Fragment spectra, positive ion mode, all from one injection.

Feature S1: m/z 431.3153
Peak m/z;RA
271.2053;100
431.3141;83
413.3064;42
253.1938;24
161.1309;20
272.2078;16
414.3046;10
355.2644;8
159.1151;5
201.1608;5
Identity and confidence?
Ion C27H43O4+, likely [M+H]+ of C27H42O4; structure open. RT 388 s.

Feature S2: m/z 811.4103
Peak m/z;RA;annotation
811.4103;100;precursor
809.4317;25;
751.3864;22;C39H59O14+ loss of C2H4O2
691.3712;13;
511.3031;11;C31H43O6+
631.3494;10;C28H55O15+
752.3949;10;C39H60O14+•
571.3274;8;C26H51O13+
451.2830;6;C29H39O4+
807.5396;5;
Identity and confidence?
Tentative composition C41H63O16+. This scan alone may not settle the call. RT 389 s.
Chance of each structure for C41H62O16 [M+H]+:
CCOCC1C2(C)CCC3C(C)(C(OC(C)=O)C(OC(C)=O)C4(C)C3(O)CC(C)C3OC34C(=O)OC)C2C(OC(C)=O)C(OC(C)=O)C1(COC)C(C)OC(C)=O (0.05)
CCOCC1(C(C)OC(C)=O)C(OC(C)=O)C(OC(C)=O)C2C(C)(CCC3C2(C)C(OC(C)=O)C(OC(C)=O)C2(C)C3(O)CC(C)C3OC32C(=O)OC)C1COC (0.05)
not listed (0.90)

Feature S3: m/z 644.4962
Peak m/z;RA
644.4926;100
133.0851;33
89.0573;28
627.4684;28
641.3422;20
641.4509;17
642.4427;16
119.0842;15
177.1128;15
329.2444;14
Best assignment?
The ion is C32H70NO11+. This scan alone may not settle the call. RT 394 s.

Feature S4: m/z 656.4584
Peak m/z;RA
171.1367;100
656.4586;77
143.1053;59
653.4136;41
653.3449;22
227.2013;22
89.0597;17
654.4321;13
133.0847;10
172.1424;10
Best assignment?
Small ions: 89.0597 C4H9O2+. Often a marker: 89.0597 (polyethylene glycol unit); isomers are possible. RT 395 s.

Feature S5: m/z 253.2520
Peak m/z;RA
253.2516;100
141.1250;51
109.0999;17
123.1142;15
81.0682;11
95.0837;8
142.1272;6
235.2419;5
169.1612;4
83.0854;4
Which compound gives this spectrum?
The ion is C17H33O+. This scan alone may not settle the call. RT 398 s.

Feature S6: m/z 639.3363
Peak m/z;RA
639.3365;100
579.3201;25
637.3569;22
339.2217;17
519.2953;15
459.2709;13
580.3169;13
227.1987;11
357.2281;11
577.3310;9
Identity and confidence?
Mass differences fit C6H12O6 to 459.2709. RT 389 s.

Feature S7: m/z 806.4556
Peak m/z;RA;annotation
751.3940;100;C35H61NO16+•
806.4576;99;
309.2635;70;
804.5684;70;
241.2159;68;C15H29O2+
369.2772;57;C25H37O2+
729.4050;50;
804.5024;48;
171.1149;46;C13H15+
631.3403;46;
What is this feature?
Tentative composition C39H68NO16+. This scan alone may not settle the call. RT 390 s.

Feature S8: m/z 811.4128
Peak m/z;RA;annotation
811.4102;100;precursor
809.4301;49;
751.3868;29;C39H59O14+ loss of C2H4O2
809.5286;14;
571.3203;13;C33H47O8+
749.4085;13;C40H61O13+ loss of CH2O3
691.3747;12;
511.3041;11;
752.3937;10;C39H60O14+•
451.2770;8;
Identity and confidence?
Tentative composition C41H63O16+. This scan alone may not settle the call. RT 392 s.

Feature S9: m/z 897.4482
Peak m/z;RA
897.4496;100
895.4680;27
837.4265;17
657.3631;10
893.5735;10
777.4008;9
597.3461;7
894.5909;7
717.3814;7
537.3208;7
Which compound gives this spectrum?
Mass differences fit C2H4O2 to 837.4265, C6H12O6 to 717.3814. RT 392 s.

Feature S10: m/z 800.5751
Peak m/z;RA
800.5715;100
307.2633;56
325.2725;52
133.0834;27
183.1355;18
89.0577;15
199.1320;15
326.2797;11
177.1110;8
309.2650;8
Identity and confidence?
Tentative composition C48H79O9+. What was isolated is the M+1 isotope of that ion. RT 400 s.

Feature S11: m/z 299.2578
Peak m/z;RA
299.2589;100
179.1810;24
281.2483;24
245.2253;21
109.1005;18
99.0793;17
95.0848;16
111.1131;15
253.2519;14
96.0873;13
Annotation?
Mass differences fit CH2O2 to 253.2519, 3 H2O to 245.2253. Small ions: 109.1005 C8H13+, 95.0848 C7H11+. RT 392 s.

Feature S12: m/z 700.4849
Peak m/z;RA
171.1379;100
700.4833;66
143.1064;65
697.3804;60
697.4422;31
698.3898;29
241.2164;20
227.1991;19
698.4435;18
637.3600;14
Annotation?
Tentative composition C34H70NO13+. RT 394 s.

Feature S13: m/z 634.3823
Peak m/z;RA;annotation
557.3310;100;C29H49O10+ loss of C2H7NO2
257.2248;73;C19H29+
631.4362;56;
187.1466;35;C14H19+
317.2444;32;C21H33O2+
634.3853;32;
159.1150;31;C12H15+
89.0571;30;
497.3101;30;
133.0855;28;C6H13O3+
Identity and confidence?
Tentative composition C31H56NO12+. Another ion of the same compound would help confirm this. RT 389 s.

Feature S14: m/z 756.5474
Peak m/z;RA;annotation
756.5466;100;precursor
753.4031;50;
325.2733;40;
307.2622;35;C20H35O2+
754.4091;24;
326.2767;15;
199.1304;10;C11H19O3+
133.0862;10;
183.1387;10;
89.0587;9;C4H9O2+
Annotation?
Tentative composition C38H78NO13+. RT 400 s.

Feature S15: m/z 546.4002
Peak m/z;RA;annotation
546.3994;100;precursor
529.3722;79;C29H53O8+ loss of NH3
291.2318;27;
530.3787;26;
133.0851;25;
247.2040;24;C17H27O+
89.0582;21;
471.2971;18;
231.2083;17;C17H27+
165.0912;14;
What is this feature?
Tentatively CCCCCCCCCc1ccc(OCCOCCOCCOCCOCCOCCOCCO)cc1 or a related isomer (C29H52O8, [M+NH4]+). RT 385 s.
Chance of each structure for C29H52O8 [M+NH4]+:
CCCCCCC(C)(C)c1ccc(OCCOCCOCCOCCOCCOCCOCCO)cc1 (0.21)
CCCCCCCCCc1ccc(OCCOCCOCCOCCOCCOCCOCCO)cc1 (0.12)
not listed (0.67)

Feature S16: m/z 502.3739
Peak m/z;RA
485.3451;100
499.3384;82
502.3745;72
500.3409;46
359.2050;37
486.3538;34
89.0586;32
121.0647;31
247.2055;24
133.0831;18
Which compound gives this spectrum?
Mass differences fit NH3 to 485.3451. Small ions: 121.0647 C8H9O+, 89.0586 C4H9O2+. Often a marker: 89.0586 (polyethylene glycol unit); isomers are possible. RT 385 s.

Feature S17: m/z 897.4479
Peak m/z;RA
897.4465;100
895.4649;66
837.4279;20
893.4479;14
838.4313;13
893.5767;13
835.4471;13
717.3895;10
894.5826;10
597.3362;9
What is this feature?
No confident match or formula. RT 390 s.

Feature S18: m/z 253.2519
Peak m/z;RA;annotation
253.2521;100;precursor
141.1258;35;C9H17O+
123.1139;16;
235.2387;16;C17H31+ loss of H2O
95.0868;10;
81.0687;8;C6H9+
97.1003;7;C7H13+
142.1284;7;
111.1147;6;
166.1682;4;
Best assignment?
Tentative composition C17H33O+. This scan alone may not settle the call. RT 399 s.

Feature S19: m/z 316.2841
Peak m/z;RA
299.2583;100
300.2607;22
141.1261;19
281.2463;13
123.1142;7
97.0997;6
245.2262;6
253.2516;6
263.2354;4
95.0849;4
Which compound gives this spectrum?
Tentative composition C18H38NO3+. Another ion of the same compound would help confirm this. RT 397 s.

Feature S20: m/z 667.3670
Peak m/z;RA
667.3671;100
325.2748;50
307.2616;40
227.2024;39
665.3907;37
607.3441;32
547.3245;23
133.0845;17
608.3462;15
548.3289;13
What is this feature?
Mass differences fit C2H4O2 to 607.3441. RT 400 s.

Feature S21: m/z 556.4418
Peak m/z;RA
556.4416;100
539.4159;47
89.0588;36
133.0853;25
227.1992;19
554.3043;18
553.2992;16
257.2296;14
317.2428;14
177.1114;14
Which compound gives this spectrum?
Tentative composition C28H62NO9+. RT 394 s.

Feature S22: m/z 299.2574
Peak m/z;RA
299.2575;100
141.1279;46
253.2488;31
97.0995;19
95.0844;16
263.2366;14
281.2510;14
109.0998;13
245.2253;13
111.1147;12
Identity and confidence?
The ion is C18H35O3+. This scan alone may not settle the call. RT 395 s.

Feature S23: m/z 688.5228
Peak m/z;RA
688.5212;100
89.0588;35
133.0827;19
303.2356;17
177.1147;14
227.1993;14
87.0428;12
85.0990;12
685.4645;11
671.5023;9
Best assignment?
Small ions: 89.0588 C4H9O2+, 87.0428 C4H7O2+. Often a marker: 89.0588 (polyethylene glycol unit); isomers are possible. RT 393 s.

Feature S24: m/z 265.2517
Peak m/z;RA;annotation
265.2523;100;precursor
247.2397;26;C18H31+ loss of H2O
97.0989;16;
149.1308;10;C11H17+
121.1001;10;C9H13+
81.0685;10;C6H9+
83.0835;8;
248.2464;8;
135.1147;8;C10H15+
95.0851;6;C7H11+
What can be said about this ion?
The ion is C18H33O+. Likely class: Fatty Acyls. RT 385 s.

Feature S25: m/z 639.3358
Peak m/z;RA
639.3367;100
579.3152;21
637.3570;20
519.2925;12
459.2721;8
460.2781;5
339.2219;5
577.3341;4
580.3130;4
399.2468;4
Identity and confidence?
Mass differences fit C6H12O6 to 459.2721. RT 392 s.

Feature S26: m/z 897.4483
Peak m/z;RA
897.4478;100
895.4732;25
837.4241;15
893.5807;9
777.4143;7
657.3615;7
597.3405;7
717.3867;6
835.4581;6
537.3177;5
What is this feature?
Mass differences fit C2H4O2 to 837.4241. RT 393 s.

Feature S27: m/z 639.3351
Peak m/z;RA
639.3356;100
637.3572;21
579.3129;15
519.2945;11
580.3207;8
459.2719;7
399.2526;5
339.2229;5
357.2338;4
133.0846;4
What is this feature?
Mass differences fit C2H4O2 to 579.3129, C6H12O6 to 459.2719. RT 391 s.

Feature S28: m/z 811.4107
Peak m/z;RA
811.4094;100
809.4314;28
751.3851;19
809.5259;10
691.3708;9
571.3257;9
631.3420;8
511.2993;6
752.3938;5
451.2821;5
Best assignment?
Mass differences fit C2H4O2 to 751.3851, C6H12O6 to 631.3420. RT 390 s.

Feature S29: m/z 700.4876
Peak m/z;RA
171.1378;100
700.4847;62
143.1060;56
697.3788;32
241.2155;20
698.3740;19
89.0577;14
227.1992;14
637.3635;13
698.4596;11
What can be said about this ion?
Small ions: 143.1060 C8H15O2+. RT 393 s.

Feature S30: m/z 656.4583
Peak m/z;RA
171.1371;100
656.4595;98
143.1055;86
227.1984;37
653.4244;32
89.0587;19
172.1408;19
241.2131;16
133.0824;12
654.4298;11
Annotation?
Small ions: 171.1371 C10H19O2+, 89.0587 C4H9O2+. Often a marker: 89.0587 (polyethylene glycol unit); isomers are possible. RT 394 s.

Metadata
Species: Homo sapiens
Instrument: maXis impact HD
Material: stool (fecal swab)
Extract: 90% ethanol-water
Method: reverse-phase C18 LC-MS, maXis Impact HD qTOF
Project: American Gut Phase 1 - Metabolomics
Accession: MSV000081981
